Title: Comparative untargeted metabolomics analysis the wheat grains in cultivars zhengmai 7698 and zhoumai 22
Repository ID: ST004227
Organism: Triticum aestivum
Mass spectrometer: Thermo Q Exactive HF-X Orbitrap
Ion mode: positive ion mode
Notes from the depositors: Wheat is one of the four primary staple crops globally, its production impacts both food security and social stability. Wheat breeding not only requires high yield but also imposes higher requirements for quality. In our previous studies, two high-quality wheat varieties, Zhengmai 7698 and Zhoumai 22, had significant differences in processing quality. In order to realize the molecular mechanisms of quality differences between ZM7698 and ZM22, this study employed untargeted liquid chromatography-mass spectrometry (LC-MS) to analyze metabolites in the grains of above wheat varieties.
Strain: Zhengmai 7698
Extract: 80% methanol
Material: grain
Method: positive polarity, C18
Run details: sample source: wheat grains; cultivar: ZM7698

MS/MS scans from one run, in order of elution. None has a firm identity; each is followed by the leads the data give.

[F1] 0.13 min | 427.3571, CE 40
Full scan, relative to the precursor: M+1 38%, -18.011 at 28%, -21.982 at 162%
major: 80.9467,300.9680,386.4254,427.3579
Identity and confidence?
Best ion formula, uncertain: C27H48NaO2+. Another ion of the same compound would help confirm this. Much of the strong signal is not assigned to this ion.

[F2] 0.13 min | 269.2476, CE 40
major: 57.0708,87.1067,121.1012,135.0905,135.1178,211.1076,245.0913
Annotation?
Best ion formula, uncertain: C17H33O2+. This scan alone may not settle the call. Much of the strong signal is not assigned to this ion. The spectrum may be mixed.

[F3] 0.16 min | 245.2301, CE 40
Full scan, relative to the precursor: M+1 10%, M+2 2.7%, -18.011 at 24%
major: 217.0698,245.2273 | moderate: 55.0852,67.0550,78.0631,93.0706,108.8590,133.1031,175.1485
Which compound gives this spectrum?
Formula: undetermined. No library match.

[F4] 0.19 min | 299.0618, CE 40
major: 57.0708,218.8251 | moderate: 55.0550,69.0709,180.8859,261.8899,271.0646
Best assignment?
Small ions: 69.0709 C5H9+, 57.0708 C4H9+, 55.0550 C4H7+. Formula: undetermined. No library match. The spectrum may be mixed.

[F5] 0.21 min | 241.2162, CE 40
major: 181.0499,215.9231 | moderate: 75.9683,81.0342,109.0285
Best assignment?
Best ion formula, uncertain: C15H29O2+. Much of the strong signal is not assigned to this ion. The spectrum may be mixed.

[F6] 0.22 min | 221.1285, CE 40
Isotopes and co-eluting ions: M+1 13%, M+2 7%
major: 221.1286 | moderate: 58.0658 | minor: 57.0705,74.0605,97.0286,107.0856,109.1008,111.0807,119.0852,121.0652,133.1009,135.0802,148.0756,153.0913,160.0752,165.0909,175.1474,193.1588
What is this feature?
Likely formula C12H16N2O2 ([M+H]+, ion C12H17N2O2+).
Peaks:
m/z 221.1286 C12H17N2O2+ (precursor)
m/z 165.0909 C10H13O2+ (C2H4N2 lost)
m/z 160.0752 C10H10NO+ (C2H7NO lost)
m/z 153.0913 C9H13O2+ (C3H4N2 lost)
m/z 148.0756 C9H10NO+ (C3H7NO lost)
m/z 135.0802 C9H11O+ (C3H6N2O lost)
m/z 133.1009 C10H13+ (C2H4N2O2 lost)
m/z 121.0652 C8H9O+
m/z 119.0852 C9H11+
m/z 111.0807 C7H11O+
m/z 109.1008 C8H13+
m/z 107.0856 C8H11+
m/z 97.0286 C5H5O2+
m/z 74.0605 C3H8NO+
m/z 58.0658 C3H8N+
m/z 57.0705 C4H9+
Candidates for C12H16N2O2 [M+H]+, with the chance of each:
O=c1cccc2n1CC1CC2CN(CO)C1, p=43%
C[N+]1([O-])CC2CC(C1)c1cccc(=O)n1C2, p=4%
none of these, p=53%

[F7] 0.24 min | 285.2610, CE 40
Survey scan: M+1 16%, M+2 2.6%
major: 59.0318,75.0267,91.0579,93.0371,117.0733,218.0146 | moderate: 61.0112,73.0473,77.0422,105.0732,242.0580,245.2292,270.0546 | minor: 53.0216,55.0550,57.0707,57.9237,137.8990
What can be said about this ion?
Small ions: 57.0707 C4H9+, 55.0550 C4H7+. Formula: undetermined. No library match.

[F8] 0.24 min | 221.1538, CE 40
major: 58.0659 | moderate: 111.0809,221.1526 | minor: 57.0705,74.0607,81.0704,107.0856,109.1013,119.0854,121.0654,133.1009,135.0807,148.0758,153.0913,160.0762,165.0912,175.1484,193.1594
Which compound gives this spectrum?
Best ion formula, uncertain: C14H21O2+. The spectrum may be mixed.

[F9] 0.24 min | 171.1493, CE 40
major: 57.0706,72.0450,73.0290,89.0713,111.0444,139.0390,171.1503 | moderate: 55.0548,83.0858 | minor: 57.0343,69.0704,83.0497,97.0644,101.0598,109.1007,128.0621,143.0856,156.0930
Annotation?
Best ion formula, uncertain: C9H19N2O+. The spectrum may be mixed.

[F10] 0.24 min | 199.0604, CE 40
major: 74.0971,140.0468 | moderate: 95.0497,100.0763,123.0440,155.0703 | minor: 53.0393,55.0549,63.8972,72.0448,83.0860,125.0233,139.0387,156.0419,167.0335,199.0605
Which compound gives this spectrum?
Likely Syringic acid, COc1cc(C(=O)O)cc(OC)c1O (C9H10O5, [M+H]+). Likely class: Benzene and substituted derivatives. The spectrum may be mixed.
Peaks:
m/z 199.0605 C9H11O5+ (precursor)
m/z 155.0703 C8H11O3+ (CO2 lost)
m/z 140.0468 C7H8O3+•
m/z 139.0387 C7H7O3+ (C2H4O2 lost)
m/z 125.0233 C6H5O3+ (C3H6O2 lost)
m/z 123.0440 C7H7O2+ (C2H4O3 lost)
m/z 95.0497 C6H7O+
m/z 83.0860 C6H11+
m/z 55.0549 C4H7+
Candidates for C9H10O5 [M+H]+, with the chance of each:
Syringic acid, COc1cc(C(=O)O)cc(OC)c1O, p=76%
3-Hydroxy-4,5-dimethoxybenzoic acid, COc1cc(C(=O)O)cc(O)c1OC, p=5%
none of these, p=19%

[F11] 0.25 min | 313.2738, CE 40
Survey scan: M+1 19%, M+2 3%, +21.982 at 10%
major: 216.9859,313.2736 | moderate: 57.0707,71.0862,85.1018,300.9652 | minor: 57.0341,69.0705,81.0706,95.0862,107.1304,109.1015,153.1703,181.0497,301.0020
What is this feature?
The ion is C19H37O3+.
Peaks:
m/z 313.2736 C19H37O3+ (precursor)
m/z 109.1015 C8H13+
m/z 95.0862 C7H11+
m/z 85.1018 C6H13+
m/z 81.0706 C6H9+
m/z 71.0862 C5H11+
m/z 69.0705 C5H9+
m/z 57.0707 C4H9+
m/z 57.0341 C3H5O+

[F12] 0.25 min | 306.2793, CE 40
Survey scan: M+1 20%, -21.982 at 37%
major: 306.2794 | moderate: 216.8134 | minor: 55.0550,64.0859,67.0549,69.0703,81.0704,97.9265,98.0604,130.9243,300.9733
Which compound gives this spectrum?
Best ion formula, uncertain: C20H36NO+.

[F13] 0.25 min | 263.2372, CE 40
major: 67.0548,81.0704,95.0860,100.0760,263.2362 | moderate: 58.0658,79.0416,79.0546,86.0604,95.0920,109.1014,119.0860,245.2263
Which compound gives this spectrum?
The ion is C18H31O+. The spectrum may be mixed.
Peaks:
m/z 263.2362 C18H31O+ (precursor)
m/z 245.2263 C18H29+ (H2O lost)
m/z 119.0860 C9H11+
m/z 109.1014 C8H13+
m/z 95.0860 C7H11+
m/z 81.0704 C6H9+
m/z 79.0546 C6H7+
m/z 67.0548 C5H7+

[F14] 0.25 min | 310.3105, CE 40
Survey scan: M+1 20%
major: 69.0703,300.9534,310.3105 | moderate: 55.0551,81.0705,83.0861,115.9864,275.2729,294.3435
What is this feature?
Best ion formula, uncertain: C20H40NO+.
Peaks:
m/z 310.3105 C20H40NO+ (precursor)
m/z 275.2729 C20H35+ (H2O + NH3 lost)
m/z 83.0861 C6H11+
m/z 81.0705 C6H9+
m/z 69.0703 C5H9+
m/z 55.0551 C4H7+

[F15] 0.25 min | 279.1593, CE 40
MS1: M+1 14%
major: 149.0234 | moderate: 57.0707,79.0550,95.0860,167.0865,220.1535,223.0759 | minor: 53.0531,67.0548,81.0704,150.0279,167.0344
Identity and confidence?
Likely formula C16H22O4 ([M+H]+, ion C16H23O4+). Likely class: Benzene and substituted derivatives.
Peaks:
m/z 167.0865 C13H11+
m/z 167.0344 C8H7O4+
m/z 149.0234 C8H5O3+
m/z 95.0860 C7H11+
m/z 81.0704 C6H9+
m/z 79.0550 C6H7+
m/z 67.0548 C5H7+
m/z 57.0707 C4H9+
Candidates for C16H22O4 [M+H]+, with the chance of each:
Dibutyl phthalate, CCCCOC(=O)c1ccccc1C(=O)OCCCC, p=30%
Diisobutyl phthalate, CC(C)COC(=O)c1ccccc1C(=O)OCC(C)C, p=8%
none of these, p=62%

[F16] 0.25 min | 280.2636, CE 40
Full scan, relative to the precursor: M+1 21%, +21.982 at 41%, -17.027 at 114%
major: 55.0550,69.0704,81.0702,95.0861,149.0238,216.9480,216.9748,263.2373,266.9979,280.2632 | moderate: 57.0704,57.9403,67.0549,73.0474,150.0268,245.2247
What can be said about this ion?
The ion is C18H34NO+.

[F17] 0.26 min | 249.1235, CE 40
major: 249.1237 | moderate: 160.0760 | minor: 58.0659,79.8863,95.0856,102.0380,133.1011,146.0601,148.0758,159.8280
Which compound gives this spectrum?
Best ion formula, uncertain: C13H17N2O3+. The spectrum may be mixed.
Peaks:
m/z 249.1237 C13H17N2O3+ (precursor)
m/z 160.0760 C10H10NO+ (C3H7NO2 lost)
m/z 148.0758 C9H10NO+
m/z 146.0601 C9H8NO+
m/z 133.1011 C10H13+
m/z 95.0856 C7H11+
m/z 58.0659 C3H8N+
Candidates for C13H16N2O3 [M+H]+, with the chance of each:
Indorenate, COC(=O)C(CN)c1c[nH]c2ccc(OC)cc12, p=27%
COC(=O)N1CC2CC(C1)c1cccc(=O)n1C2, p=6%
O=C(O)CN1CC2CC(C1)c1cccc(=O)n1C2, p=5%
CC(=O)ON1CC2CC(C1)c1cccc(=O)n1C2, p=3%
none of these, p=59%

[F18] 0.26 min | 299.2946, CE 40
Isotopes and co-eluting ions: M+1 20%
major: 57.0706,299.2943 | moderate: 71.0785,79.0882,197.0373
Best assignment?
The ion is C19H39O2+.

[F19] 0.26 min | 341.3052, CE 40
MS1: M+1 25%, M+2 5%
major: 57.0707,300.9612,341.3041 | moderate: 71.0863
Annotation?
Best ion formula, uncertain: C21H41O3+.
Peaks:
m/z 341.3041 C21H41O3+ (precursor)
m/z 71.0863 C5H11+
m/z 57.0707 C4H9+

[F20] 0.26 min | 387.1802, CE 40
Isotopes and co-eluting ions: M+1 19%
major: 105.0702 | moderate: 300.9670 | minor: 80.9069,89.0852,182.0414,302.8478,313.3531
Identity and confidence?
Likely formula C22H26O6 ([M+H]+, ion C22H27O6+). This scan alone may not settle the call.
Peaks:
m/z 105.0702 C8H9+
Candidates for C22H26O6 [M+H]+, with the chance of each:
Cc1ccc(C2OC3COC(c4ccc(C)cc4)OC3C(C(O)CO)O2)cc1, p=40%
none of these, p=60%

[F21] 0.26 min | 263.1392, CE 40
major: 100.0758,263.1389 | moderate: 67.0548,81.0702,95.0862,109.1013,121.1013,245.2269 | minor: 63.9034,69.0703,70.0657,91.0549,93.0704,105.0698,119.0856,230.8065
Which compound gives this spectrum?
Likely formula C14H18N2O3 ([M+H]+, ion C14H19N2O3+). This scan alone may not settle the call. The spectrum may be mixed.
Peaks:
m/z 263.1389 C14H19N2O3+ (precursor)
m/z 121.1013 C9H13+
m/z 119.0856 C9H11+
m/z 109.1013 C8H13+
m/z 105.0698 C8H9+
m/z 100.0758 C5H10NO+
m/z 95.0862 C7H11+
m/z 93.0704 C7H9+
m/z 91.0549 C7H7+
m/z 81.0702 C6H9+
m/z 70.0657 C4H8N+
m/z 69.0703 C5H9+
m/z 67.0548 C5H7+

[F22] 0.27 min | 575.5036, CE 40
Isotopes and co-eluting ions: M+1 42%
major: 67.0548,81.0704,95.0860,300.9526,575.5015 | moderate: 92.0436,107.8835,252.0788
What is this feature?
Best ion formula, uncertain: C37H67O4+. This scan alone may not settle the call.
Peaks:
m/z 575.5015 C37H67O4+ (precursor)
m/z 95.0860 C7H11+
m/z 81.0704 C6H9+
m/z 67.0548 C5H7+

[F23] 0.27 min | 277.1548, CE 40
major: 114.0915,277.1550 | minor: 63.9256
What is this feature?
Best ion formula, uncertain: C15H21N2O3+. This scan alone may not settle the call. The spectrum may be mixed.
Peaks:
m/z 277.1550 C15H21N2O3+ (precursor)
m/z 114.0915 C6H12NO+

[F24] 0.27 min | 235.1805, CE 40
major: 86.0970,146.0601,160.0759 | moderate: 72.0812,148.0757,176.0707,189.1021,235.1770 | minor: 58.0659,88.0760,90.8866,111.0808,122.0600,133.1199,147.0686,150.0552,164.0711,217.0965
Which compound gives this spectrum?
Best ion formula, uncertain: C14H23N2O+. The spectrum may be mixed.

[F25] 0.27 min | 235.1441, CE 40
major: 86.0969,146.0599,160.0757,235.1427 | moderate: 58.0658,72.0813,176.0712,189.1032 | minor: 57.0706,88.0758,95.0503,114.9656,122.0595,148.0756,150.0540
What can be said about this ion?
[M+H]+ of C13H18N2O2; best candidate, uncertain: CC(O)CNCCc1c[nH]c2ccc(O)cc12. Likely class: Indoles and derivatives. The spectrum may be mixed.
Peaks:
m/z 235.1427 C13H19N2O2+ (precursor)
m/z 189.1032 C11H13N2O+ (C2H6O lost)
m/z 176.0712 C10H10NO2+ (C3H9N lost)
m/z 160.0757 C10H10NO+ (C3H9NO lost)
m/z 148.0756 C9H10NO+ (C4H9NO lost)
m/z 146.0599 C9H8NO+ (C4H11NO lost)
m/z 122.0595 C7H8NO+
m/z 95.0503 C6H7O+
m/z 88.0758 C4H10NO+
m/z 86.0969 C5H12N+
m/z 72.0813 C4H10N+
m/z 58.0658 C3H8N+
m/z 57.0706 C4H9+
Candidates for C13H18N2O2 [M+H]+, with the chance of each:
CC(O)CNCCc1c[nH]c2ccc(O)cc12, p=53%
CC(CO)NCCc1c[nH]c2ccc(O)cc12, p=4%
none of these, p=43%
